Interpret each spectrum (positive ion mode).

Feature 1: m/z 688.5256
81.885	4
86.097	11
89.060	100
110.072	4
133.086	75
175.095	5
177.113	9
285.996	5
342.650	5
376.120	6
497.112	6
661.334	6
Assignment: By mass alone: 133.086 C6H13O3+, 89.060 C4H9O2+, 86.097 C5H12N+. Observed at 6.8 min.

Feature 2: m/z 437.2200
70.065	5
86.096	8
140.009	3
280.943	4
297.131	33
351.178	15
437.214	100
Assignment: By mass alone: 86.096 C5H12N+, 70.065 C4H8N+. Observed at 4.0 min.

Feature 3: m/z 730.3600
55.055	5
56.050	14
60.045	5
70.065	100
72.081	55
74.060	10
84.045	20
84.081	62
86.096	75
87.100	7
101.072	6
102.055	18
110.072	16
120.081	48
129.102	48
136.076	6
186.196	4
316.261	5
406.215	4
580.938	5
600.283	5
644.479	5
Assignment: By mass alone: 136.076 C8H10NO+, 129.102 C6H13N2O+, 120.081 C8H10N+, 110.072 C5H8N3+, 102.055 C4H8NO2+, 101.072 C4H9N2O+, 86.096 C5H12N+, 84.081 C5H10N+, 84.045 C4H6NO+, 74.060 C3H8NO+, 72.081 C4H10N+, 70.065 C4H8N+, 56.050 C3H6N+, 55.055 C4H7+. Observed at 3.6 min.

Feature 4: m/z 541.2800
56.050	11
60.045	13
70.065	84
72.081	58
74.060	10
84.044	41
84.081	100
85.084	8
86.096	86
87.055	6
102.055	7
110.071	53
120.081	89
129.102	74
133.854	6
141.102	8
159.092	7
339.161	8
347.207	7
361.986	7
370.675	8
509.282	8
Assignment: By mass alone: 159.092 C10H11N2+, 129.102 C6H13N2O+, 120.081 C8H10N+, 110.071 C5H8N3+, 102.055 C4H8NO2+, 87.055 C3H7N2O+, 86.096 C5H12N+, 84.081 C5H10N+, 84.044 C4H6NO+, 74.060 C3H8NO+, 72.081 C4H10N+, 70.065 C4H8N+, 60.045 C2H6NO+, 56.050 C3H6N+. Observed at 3.7 min.

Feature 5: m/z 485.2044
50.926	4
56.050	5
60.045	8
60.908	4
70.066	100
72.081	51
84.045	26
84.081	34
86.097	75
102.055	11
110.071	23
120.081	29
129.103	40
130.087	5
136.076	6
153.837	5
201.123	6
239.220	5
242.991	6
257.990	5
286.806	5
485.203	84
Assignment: By mass alone: 136.076 C8H10NO+, 130.087 C6H12NO2+, 129.103 C6H13N2O+, 120.081 C8H10N+, 110.071 C5H8N3+, 102.055 C4H8NO2+, 86.097 C5H12N+, 84.081 C5H10N+, 84.045 C4H6NO+, 72.081 C4H10N+, 70.066 C4H8N+, 60.045 C2H6NO+. Observed at 3.0 min.

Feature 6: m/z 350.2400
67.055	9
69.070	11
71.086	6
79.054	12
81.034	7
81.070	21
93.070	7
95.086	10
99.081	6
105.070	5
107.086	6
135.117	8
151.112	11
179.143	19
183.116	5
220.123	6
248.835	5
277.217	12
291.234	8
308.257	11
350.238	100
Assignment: By mass alone: 151.112 C10H15O+, 135.117 C10H15+, 107.086 C8H11+, 105.070 C8H9+, 99.081 C6H11O+, 95.086 C7H11+, 93.070 C7H9+, 81.070 C6H9+, 81.034 C5H5O+, 79.054 C6H7+, 71.086 C5H11+, 69.070 C5H9+, 67.055 C5H7+. Observed at 7.4 min.

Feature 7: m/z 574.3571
70.066	21	C4H8N+
72.081	11	C4H10N+
75.056	12	C2H7N2O+
84.045	11	C4H6NO+
84.081	44	C5H10N+
86.097	92	C5H12N+
102.055	4	C4H8NO2+
110.072	6	C5H8N3+
129.102	100	C6H13N2O+
130.087	5	C6H12NO2+
141.066	4
147.113	4
148.061	3
159.077	5	C6H11N2O3+
169.061	5	C7H9N2O3+
185.165	5	C10H21N2O+
186.088	13	C7H12N3O3+
187.072	5	C7H11N2O4+
242.186	3
275.209	13	C12H27N4O3+
507.208	4
574.357	19	C25H48N7O8+ precursor
Assignment: Best ion formula, uncertain: C25H48N7O8+. Observed at 2.3 min.

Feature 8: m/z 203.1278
55.055	19	C4H7+
67.055	9	C5H7+
83.086	34	C6H11+
91.055	11	C7H7+
93.070	10	C7H9+
95.086	6	C7H11+
97.101	88	C7H13+
105.070	22	C8H9+
107.086	39	C8H11+
117.070	6	C9H9+
119.086	11	C9H11+
125.096	100	C8H13O+
133.102	9
135.081	23	C9H11O+
153.091	9	C9H13O2+
185.134	10
192.911	8
203.128	21	C10H19O4+ precursor
Assignment: Tentatively COC(=O)CCCCCCCC(=O)O or a related isomer (C10H18O4, [M+H]+). Observed at 6.4 min.
Candidates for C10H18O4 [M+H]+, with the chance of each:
COC(=O)CCCCCCCC(=O)O (0.50)
Sebacic acid, O=C(O)CCCCCCCCC(=O)O (0.09)
none of these (0.41)

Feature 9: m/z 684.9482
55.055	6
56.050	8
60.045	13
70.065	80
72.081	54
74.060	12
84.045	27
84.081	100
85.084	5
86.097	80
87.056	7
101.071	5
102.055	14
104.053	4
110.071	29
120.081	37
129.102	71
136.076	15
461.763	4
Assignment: By mass alone: 136.076 C8H10NO+, 129.102 C6H13N2O+, 120.081 C8H10N+, 110.071 C5H8N3+, 102.055 C4H8NO2+, 87.056 C3H7N2O+, 86.097 C5H12N+, 84.081 C5H10N+, 84.045 C4H6NO+, 74.060 C3H8NO+, 72.081 C4H10N+, 70.065 C4H8N+, 60.045 C2H6NO+, 56.050 C3H6N+, 55.055 C4H7+. Observed at 3.8 min.

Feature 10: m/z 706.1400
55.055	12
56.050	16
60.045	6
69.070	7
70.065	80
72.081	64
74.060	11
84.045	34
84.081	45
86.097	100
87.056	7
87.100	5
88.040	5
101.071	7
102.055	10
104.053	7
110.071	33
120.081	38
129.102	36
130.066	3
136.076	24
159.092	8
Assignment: By mass alone: 159.092 C10H11N2+, 136.076 C8H10NO+, 129.102 C6H13N2O+, 120.081 C8H10N+, 110.071 C5H8N3+, 102.055 C4H8NO2+, 101.071 C4H9N2O+, 88.040 C3H6NO2+, 87.056 C3H7N2O+, 86.097 C5H12N+, 84.081 C5H10N+, 84.045 C4H6NO+, 74.060 C3H8NO+, 72.081 C4H10N+, 70.065 C4H8N+, 69.070 C5H9+, 60.045 C2H6NO+, 56.050 C3H6N+, 55.055 C4H7+. Observed at 4.8 min.

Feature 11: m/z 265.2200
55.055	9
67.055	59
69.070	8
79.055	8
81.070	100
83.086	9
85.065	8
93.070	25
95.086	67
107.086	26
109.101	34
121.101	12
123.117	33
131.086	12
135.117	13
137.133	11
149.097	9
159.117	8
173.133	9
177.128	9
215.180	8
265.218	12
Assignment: By mass alone: 55.055 C4H7+. Observed at 6.5 min.

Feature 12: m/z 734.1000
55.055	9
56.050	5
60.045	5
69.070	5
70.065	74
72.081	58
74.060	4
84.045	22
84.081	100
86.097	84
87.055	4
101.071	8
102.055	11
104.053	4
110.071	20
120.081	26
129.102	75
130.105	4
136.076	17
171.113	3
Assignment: By mass alone: 136.076 C8H10NO+, 129.102 C6H13N2O+, 120.081 C8H10N+, 110.071 C5H8N3+, 102.055 C4H8NO2+, 101.071 C4H9N2O+, 86.097 C5H12N+, 84.081 C5H10N+, 84.045 C4H6NO+, 72.081 C4H10N+, 70.065 C4H8N+, 69.070 C5H9+, 60.045 C2H6NO+, 56.050 C3H6N+, 55.055 C4H7+. Observed at 3.8 min.

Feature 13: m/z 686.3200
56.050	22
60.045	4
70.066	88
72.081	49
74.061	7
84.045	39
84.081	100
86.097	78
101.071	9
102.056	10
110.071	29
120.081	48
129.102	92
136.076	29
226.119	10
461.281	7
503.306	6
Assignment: By mass alone: 136.076 C8H10NO+, 129.102 C6H13N2O+, 120.081 C8H10N+, 110.071 C5H8N3+, 102.056 C4H8NO2+, 101.071 C4H9N2O+, 86.097 C5H12N+, 84.081 C5H10N+, 84.045 C4H6NO+, 74.061 C3H8NO+, 72.081 C4H10N+, 70.066 C4H8N+, 56.050 C3H6N+. Observed at 3.6 min.

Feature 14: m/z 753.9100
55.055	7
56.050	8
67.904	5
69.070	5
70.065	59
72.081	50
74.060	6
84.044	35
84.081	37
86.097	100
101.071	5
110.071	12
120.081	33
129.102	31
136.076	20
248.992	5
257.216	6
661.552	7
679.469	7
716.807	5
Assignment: By mass alone: 136.076 C8H10NO+, 129.102 C6H13N2O+, 120.081 C8H10N+, 110.071 C5H8N3+, 86.097 C5H12N+, 84.081 C5H10N+, 84.044 C4H6NO+, 74.060 C3H8NO+, 72.081 C4H10N+, 70.065 C4H8N+, 56.050 C3H6N+, 55.055 C4H7+. Observed at 5.7 min.

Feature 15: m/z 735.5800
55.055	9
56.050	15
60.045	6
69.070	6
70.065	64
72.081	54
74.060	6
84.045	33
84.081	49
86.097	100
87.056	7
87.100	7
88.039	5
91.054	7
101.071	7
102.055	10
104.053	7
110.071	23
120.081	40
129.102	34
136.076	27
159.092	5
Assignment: By mass alone: 136.076 C8H10NO+, 129.102 C6H13N2O+, 120.081 C8H10N+, 110.071 C5H8N3+, 102.055 C4H8NO2+, 101.071 C4H9N2O+, 91.054 C7H7+, 88.039 C3H6NO2+, 87.056 C3H7N2O+, 86.097 C5H12N+, 84.081 C5H10N+, 84.045 C4H6NO+, 74.060 C3H8NO+, 72.081 C4H10N+, 70.065 C4H8N+, 69.070 C5H9+, 60.045 C2H6NO+, 56.050 C3H6N+, 55.055 C4H7+. Observed at 4.8 min.

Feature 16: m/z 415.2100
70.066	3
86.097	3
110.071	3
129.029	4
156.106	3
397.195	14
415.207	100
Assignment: By mass alone: 110.071 C5H8N3+, 86.097 C5H12N+. Observed at 3.9 min.

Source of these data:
Organism: Mus musculus
Instrument: Q Exactive
Sample: extract: methanol-water (1:1); method: reverse phase C18, positive ESI, Q Exactive; material: colon
Dataset: ABX 3D Mouse Plates 1-16
MassIVE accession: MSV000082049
